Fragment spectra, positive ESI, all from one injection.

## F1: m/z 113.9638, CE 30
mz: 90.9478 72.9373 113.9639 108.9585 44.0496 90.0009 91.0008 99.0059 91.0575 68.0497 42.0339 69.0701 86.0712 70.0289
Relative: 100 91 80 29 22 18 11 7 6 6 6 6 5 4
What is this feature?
Likely iron adduct ion: FeC2H4NO+. Estimated probability 0.97. It comes off at 3.9 min.

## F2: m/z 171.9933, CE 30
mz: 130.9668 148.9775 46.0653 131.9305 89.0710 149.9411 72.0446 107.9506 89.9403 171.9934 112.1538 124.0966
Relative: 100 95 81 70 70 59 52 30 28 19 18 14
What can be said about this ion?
Likely inorganic or metal-containing ion. Estimated probability 0.80. It comes off at 3.9 min.

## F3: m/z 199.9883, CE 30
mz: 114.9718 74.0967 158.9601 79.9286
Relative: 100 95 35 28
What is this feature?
Likely inorganic or metal-containing ion. Estimated probability 0.80. It comes off at 3.9 min.

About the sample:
Instrument: Thermo Orbitrap Exploris 120
Method: positive ion mode
Treatment: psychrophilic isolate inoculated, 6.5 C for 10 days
Material: sterilized milk culture
Strain: isolate A40
Group: psychrophile
Run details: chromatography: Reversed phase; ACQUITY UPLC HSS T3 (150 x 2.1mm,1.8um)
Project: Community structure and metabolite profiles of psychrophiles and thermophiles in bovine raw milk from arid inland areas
